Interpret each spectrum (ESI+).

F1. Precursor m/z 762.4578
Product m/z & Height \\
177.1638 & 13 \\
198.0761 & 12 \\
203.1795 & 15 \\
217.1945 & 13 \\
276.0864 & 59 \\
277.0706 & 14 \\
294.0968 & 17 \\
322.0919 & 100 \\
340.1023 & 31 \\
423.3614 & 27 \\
Formula: undetermined. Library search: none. It comes off at 5.7 min.

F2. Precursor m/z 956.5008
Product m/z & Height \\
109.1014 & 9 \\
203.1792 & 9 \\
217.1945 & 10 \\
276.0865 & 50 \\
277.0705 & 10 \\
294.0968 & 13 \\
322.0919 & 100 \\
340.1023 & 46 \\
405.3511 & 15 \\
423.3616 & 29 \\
Fragments with one fitting formula: 109.1014 C8H13+. Formula: undetermined. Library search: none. It comes off at 5.8 min.

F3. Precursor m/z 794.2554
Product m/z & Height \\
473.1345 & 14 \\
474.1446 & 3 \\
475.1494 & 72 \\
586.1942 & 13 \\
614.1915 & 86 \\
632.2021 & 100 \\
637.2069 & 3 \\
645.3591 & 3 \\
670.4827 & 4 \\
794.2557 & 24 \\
Losses from the precursor: C6H10O5 to 632.2021, C6H12O6 to 614.1915. Formula: undetermined. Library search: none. It comes off at 5.8 min.

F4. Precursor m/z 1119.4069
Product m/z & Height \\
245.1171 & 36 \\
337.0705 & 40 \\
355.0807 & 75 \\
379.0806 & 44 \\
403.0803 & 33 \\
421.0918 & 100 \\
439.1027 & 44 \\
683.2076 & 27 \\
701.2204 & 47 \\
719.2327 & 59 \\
Formula: undetermined. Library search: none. It comes off at 5.8 min.

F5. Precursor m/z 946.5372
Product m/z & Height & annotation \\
71.0498 & 14 & C4H7O+ \\
85.0289 & 29 & C4H5O2+ \\
95.0859 & 15 & C7H11+ \\
129.0547 & 20 & C6H9O3+ \\
191.1794 & 44 & C14H23+ \\
203.1791 & 17 & C15H23+ \\
205.1949 & 13 & C15H25+ \\
421.3463 & 26 & C30H45O+ \\
439.3572 & 100 & C30H47O2+ \\
457.3670 & 64 & C30H49O3+ \\
Tentative composition C47H80NO18+. (p = 0.83). It comes off at 5.8 min.

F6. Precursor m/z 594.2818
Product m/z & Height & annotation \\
138.0913 & 11 & C8H12NO+ \\
166.0861 & 100 & C9H12NO2+ \\
325.1180 & 16 & C18H17N2O4+ \\
341.1130 & 29 & C18H17N2O5+ \\
353.1128 & 31 & C19H17N2O5+ \\
409.1777 & 12 &  \\
488.1809 & 21 &  \\
506.1936 & 42 &  \\
562.2522 & 44 &  \\
594.2797 & 37 & precursor \\
Tentative composition C32H40N3O8+. (p = 0.55). It comes off at 5.8 min.

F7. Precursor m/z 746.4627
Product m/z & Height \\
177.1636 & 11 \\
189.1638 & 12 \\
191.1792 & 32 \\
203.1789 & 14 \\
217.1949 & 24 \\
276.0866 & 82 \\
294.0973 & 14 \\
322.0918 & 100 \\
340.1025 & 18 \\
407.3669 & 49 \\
Candidate ion formulas, none certain: C45H64NO8+, score 0.51. If right, neutral C45H63NO8, [M+H]+. Assuming C45H64NO8+: fragment formulas: 407.3669 C30H47+, 340.1025 C15H18NO8+, 322.0918 C15H16NO7+, 294.0973 C14H16NO6+, 276.0866 C14H14NO5+, 217.1949 C16H25+, 203.1789 C15H23+, 191.1792 C14H23+, 189.1638 C14H21+, 177.1636 C13H21+. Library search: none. It comes off at 5.8 min.

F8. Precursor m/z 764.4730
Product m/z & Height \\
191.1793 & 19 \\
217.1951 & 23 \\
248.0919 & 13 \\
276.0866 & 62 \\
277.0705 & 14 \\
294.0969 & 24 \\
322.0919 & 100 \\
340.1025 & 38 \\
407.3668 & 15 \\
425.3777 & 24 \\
Formula: undetermined. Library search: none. It comes off at 5.8 min.

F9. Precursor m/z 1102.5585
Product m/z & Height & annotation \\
177.1638 & 8 & C13H21+ \\
191.1794 & 18 & C14H23+ \\
203.1796 & 9 & C15H23+ \\
217.1952 & 13 & C16H25+ \\
276.0865 & 46 & C14H14NO5+ \\
294.0965 & 9 & C14H16NO6+ \\
322.0919 & 100 & C15H16NO7+ \\
340.1028 & 31 & C15H18NO8+ \\
407.3668 & 49 & C30H47+ \\
746.4617 & 11 &  \\
Tentative composition C50H88NO25+. Another ion of the same compound would help confirm this. (p = 0.70). It comes off at 5.8 min.

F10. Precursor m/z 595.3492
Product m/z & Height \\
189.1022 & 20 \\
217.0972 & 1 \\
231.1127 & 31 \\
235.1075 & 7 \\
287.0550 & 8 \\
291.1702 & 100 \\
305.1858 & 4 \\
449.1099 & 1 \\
Candidate ion formulas, none certain: C33H47N4O6+, score 0.10. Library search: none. It comes off at 5.8 min.

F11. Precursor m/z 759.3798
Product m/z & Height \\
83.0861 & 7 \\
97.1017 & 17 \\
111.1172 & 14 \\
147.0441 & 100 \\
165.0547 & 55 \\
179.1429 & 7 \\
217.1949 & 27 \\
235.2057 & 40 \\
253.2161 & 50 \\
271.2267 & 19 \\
Candidate ion formulas, none certain: C37H59O16+, score 0.71. If right, neutral C37H58O16, [M+H]+. Assuming C37H59O16+: peaks explained: 271.2267 C16H31O3+, 253.2161 C16H29O2+, 235.2057 C16H27O+, 217.1949 C16H25+, 179.1429 C12H19O+, 165.0547 C9H9O3+, 147.0441 C9H7O2+, 111.1172 C8H15+, 97.1017 C7H13+, 83.0861 C6H11+. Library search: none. It comes off at 5.8 min.

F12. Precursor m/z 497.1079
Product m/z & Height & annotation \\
129.0184 & 46 & C5H5O4+ \\
151.0390 & 66 & C8H7O3+ \\
175.0389 & 51 & C10H7O3+ \\
231.0650 & 78 & C13H11O4+ \\
321.0759 & 48 & C19H13O5+ \\
335.0749 & 38 &  \\
347.0916 & 31 & C21H15O5+ \\
351.0861 & 59 & C20H15O6+ \\
375.0861 & 82 & C22H15O6+ \\
393.0967 & 100 & C22H17O7+ \\
Ion C25H21O11+, likely [M+H]+ of C25H20O11; structure open. (p = 0.83). It comes off at 5.8 min.

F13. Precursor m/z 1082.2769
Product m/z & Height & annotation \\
123.0441 & 14 & C7H7O2+ \\
127.0391 & 3 &  \\
151.0387 & 11 & C8H7O3+ \\
175.0389 & 6 & C10H7O3+ \\
285.0755 & 100 & C16H13O5+ \\
309.0733 & 4 &  \\
327.0859 & 5 & C18H15O6+ \\
533.1315 & 7 &  \\
746.2559 & 3 &  \\
903.5744 & 3 &  \\
[2M+NH4]+ of C25H24O13; probably Maackiain-3-O-glucosyl-6''-O-malonate, O=C(O)CC(=O)OCC1OC(Oc2ccc3c(c2)OCC2c4cc5c(cc4OC32)OCO5)C(O)C(O)C1O or a near isomer. Class: Isoflavonoids. Another ion of the same compound would help confirm this. (p = 0.71). It comes off at 5.9 min.

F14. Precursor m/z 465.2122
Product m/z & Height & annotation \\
119.0858 & 21 & C9H11+ \\
227.1428 & 32 & C16H19O+ \\
255.1377 & 52 & C17H19O2+ \\
257.1535 & 54 & C17H21O2+ \\
267.1379 & 22 & C18H19O2+ \\
285.1481 & 78 & C18H21O3+ \\
303.1590 & 33 & C18H23O4+ \\
381.1694 & 49 & C23H25O5+ \\
399.1799 & 100 & C23H27O6+ \\
447.2010 & 47 & C24H31O8+ \\
Tentative composition C24H33O9+. (p = 0.83). It comes off at 5.9 min.

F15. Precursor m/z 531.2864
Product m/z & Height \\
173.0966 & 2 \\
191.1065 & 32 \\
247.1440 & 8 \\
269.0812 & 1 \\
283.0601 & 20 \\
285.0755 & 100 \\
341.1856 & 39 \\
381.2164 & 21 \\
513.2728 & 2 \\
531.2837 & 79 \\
Candidate ion formulas, none certain: C32H39N2O5+, score 0.17. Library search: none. It comes off at 5.9 min.

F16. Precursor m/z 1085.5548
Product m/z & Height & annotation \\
85.0289 & 14 & C4H5O2+ \\
127.0390 & 12 & C6H7O3+ \\
141.0182 & 15 & C6H5O4+ \\
145.0495 & 100 & C6H9O4+ \\
177.1639 & 9 & C13H21+ \\
201.1635 & 9 & C15H21+ \\
203.1794 & 11 & C15H23+ \\
217.1948 & 14 & C16H25+ \\
405.3513 & 22 & C30H45+ \\
423.3618 & 69 & C30H47O+ \\
[M+H]+ of C54H84O22; a weak lead is CC1=C(O)C(=O)CC(OC2CC(C)(C)CC3C4=CCC5C6(C)CCC(OC7OC(C(=O)O)C(O)C(O)C7OC7OC(CO)C(O)C(O)C7OC7OC(CO)C(O)C(O)C7O)C(C)(CO)C6CCC5(C)C4(C)CCC23C)O1 or something close to it. (p = 0.51). It comes off at 5.9 min.

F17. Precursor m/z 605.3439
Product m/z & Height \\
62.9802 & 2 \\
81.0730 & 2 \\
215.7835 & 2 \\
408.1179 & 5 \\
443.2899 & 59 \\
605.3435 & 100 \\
The ion is C35H50NaO7+. Another ion of the same compound would help confirm this. It comes off at 5.9 min.

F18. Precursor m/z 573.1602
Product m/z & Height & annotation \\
97.0288 & 1 &  \\
123.0444 & 2 &  \\
127.0392 & 2 &  \\
141.0548 & 7 & C7H9O3+ \\
159.0650 & 5 & C7H11O4+ \\
271.0599 & 100 & C15H11O5+ \\
325.1037 & 2 &  \\
487.1563 & 4 &  \\
529.1677 & 26 &  \\
573.1573 & 32 & precursor \\
Tentative composition C28H29O13+. (p = 0.77). It comes off at 6.0 min.

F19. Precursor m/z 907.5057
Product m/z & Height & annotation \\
85.0290 & 17 & C4H5O2+ \\
95.0860 & 9 & C7H11+ \\
127.0392 & 11 & C6H7O3+ \\
145.0495 & 100 & C6H9O4+ \\
177.1633 & 13 & C13H21+ \\
189.1634 & 28 & C14H21+ \\
191.1792 & 26 & C14H23+ \\
203.1795 & 10 & C15H23+ \\
217.1953 & 18 & C16H25+ \\
407.3667 & 36 & C30H47+ \\
Tentative composition C48H75O16+. Another ion of the same compound would help confirm this. (p = 0.55). It comes off at 6.0 min.

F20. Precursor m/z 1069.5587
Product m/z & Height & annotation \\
163.0604 & 9 & C6H11O5+ \\
177.1630 & 6 & C13H21+ \\
189.1639 & 7 & C14H21+ \\
191.1790 & 13 & C14H23+ \\
203.1795 & 12 & C15H23+ \\
217.1950 & 12 & C16H25+ \\
229.1947 & 8 & C17H25+ \\
257.2268 & 6 & C19H29+ \\
407.3667 & 100 & C30H47+ \\
780.1678 & 6 &  \\
Tentative composition C54H85O21+. A better scan would help confirm this. (p = 0.74). It comes off at 6.0 min.

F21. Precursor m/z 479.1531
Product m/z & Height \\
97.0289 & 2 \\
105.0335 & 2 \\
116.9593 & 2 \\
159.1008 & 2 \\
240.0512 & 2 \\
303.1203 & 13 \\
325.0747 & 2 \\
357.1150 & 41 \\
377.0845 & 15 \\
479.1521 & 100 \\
Tentative composition C23H27O11+. A better scan would help confirm this. It comes off at 6.1 min.

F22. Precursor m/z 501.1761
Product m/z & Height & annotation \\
283.0599 & 100 & C16H11O5+ \\
339.1226 & 46 & C20H19O5+ \\
The ion is C26H29O10+. Class: Isoflavonoids. A better scan would help confirm this. (p = 0.94). It comes off at 6.1 min.

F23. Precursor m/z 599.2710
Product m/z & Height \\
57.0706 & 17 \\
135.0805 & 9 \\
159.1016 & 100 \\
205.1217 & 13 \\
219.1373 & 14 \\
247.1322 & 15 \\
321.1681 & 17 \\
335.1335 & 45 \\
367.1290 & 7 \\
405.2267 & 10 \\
Fragments with one fitting formula: 159.1016 C8H15O3+, 135.0805 C9H11O+. Formula: undetermined. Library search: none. It comes off at 6.1 min.

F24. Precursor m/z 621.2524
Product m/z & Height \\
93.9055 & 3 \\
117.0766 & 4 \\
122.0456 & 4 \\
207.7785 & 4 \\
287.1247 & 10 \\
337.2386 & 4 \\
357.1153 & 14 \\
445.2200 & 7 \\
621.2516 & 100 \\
Tentative composition C31H41O13+. A better scan would help confirm this. It comes off at 6.2 min.

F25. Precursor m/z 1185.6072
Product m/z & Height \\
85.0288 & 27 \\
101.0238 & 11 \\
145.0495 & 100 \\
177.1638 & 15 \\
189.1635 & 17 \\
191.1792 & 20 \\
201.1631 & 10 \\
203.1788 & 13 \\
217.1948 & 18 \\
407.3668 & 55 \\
Fragments with one fitting formula: 145.0495 C6H9O4+, 101.0238 C4H5O3+, 85.0288 C4H5O2+. Formula: undetermined. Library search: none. It comes off at 6.2 min.

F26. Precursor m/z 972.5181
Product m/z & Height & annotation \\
71.0498 & 14 & C4H7O+ \\
85.0289 & 52 & C4H5O2+ \\
111.0445 & 18 & C6H7O2+ \\
129.0547 & 52 & C6H9O3+ \\
141.0181 & 20 & C6H5O4+ \\
147.0651 & 29 & C6H11O4+ \\
159.0286 & 12 & C6H7O5+ \\
163.0599 & 23 & C6H11O5+ \\
191.1791 & 21 & C14H23+ \\
453.3360 & 100 & C30H45O3+ \\
Ion C48H78NO19+, likely [M+NH4]+ of C48H74O19; structure open. A better scan would help confirm this. (p = 0.89). It comes off at 6.2 min.

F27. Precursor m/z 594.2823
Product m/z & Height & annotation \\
138.0913 & 14 & C8H12NO+ \\
166.0863 & 100 & C9H12NO2+ \\
325.1195 & 13 &  \\
341.1128 & 30 & C18H17N2O5+ \\
353.1134 & 30 & C19H17N2O5+ \\
409.1741 & 10 & C20H27NO8+• \\
488.1819 & 28 & C29H28O7+• \\
506.1916 & 38 & C27H28N3O7+ \\
562.2547 & 45 & C31H36N3O7+ \\
594.2754 & 14 & precursor \\
Tentative composition C32H40N3O8+. (p = 0.55). It comes off at 6.4 min.

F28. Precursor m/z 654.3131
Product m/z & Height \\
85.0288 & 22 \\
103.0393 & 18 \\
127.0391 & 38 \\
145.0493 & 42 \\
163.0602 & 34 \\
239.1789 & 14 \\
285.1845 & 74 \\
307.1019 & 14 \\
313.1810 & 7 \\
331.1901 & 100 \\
Fragments with one fitting formula: 163.0602 C6H11O5+, 145.0493 C6H9O4+, 127.0391 C6H7O3+, 103.0393 C4H7O3+, 85.0288 C4H5O2+. Often a marker: 163.0602 (hexose oxonium); isomers are possible. Candidate ion formulas, none certain: C32H48NO13+, score 0.12. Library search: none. It comes off at 6.4 min.

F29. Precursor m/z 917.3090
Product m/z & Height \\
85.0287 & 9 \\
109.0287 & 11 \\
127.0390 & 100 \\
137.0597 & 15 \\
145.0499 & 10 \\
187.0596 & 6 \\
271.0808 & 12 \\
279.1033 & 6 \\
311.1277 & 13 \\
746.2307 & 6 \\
Fragments with one fitting formula: 145.0499 C6H9O4+, 137.0597 C8H9O2+, 127.0390 C6H7O3+, 109.0287 C6H5O2+, 85.0287 C4H5O2+. Formula: undetermined. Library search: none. It comes off at 6.4 min.

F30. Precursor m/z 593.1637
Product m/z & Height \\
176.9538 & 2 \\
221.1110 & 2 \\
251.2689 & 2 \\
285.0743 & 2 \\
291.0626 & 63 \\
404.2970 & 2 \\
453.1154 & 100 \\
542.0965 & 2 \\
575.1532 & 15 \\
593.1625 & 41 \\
Losses from the precursor: H2O to 575.1532. Candidate ion formulas, none certain: C30H26N4NaO8+, score 0.27. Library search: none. It comes off at 6.4 min.

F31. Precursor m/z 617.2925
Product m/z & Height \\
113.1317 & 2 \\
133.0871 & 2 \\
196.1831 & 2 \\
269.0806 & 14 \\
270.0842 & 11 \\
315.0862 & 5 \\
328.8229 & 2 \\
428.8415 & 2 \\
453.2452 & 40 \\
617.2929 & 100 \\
Formula: undetermined. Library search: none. It comes off at 6.5 min.

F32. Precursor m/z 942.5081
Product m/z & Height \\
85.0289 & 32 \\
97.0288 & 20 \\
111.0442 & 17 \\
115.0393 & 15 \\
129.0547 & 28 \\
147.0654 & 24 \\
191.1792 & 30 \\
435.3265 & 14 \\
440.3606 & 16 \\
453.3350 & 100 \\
Fragments with one fitting formula: 147.0654 C6H11O4+, 129.0547 C6H9O3+, 115.0393 C5H7O3+, 111.0442 C6H7O2+, 97.0288 C5H5O2+, 85.0289 C4H5O2+. Formula: undetermined. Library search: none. It comes off at 6.5 min.

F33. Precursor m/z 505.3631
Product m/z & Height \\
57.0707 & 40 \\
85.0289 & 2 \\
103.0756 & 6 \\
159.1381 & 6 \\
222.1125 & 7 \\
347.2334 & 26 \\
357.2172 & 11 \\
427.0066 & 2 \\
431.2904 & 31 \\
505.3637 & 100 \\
Fragments with one fitting formula: 159.1381 C9H19O2+, 103.0756 C5H11O2+, 85.0289 C4H5O2+. Formula: undetermined. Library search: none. It comes off at 6.7 min.

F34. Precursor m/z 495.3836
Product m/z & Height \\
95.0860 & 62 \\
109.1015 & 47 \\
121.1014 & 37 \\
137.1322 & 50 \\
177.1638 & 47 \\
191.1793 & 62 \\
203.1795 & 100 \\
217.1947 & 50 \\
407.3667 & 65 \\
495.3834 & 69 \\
Candidate ion formulas, none certain: C33H51O3+, score 0.69. Assuming C33H51O3+: main product ions: 407.3667 C30H47+, 217.1947 C16H25+, 203.1795 C15H23+, 191.1793 C14H23+, 177.1638 C13H21+, 137.1322 C10H17+, 121.1014 C9H13+, 109.1015 C8H13+, 95.0860 C7H11+. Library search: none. It comes off at 6.8 min.

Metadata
Organism: Baptisia tinctoria
Mass spectrometer: Orbitrap Fusion
Sample: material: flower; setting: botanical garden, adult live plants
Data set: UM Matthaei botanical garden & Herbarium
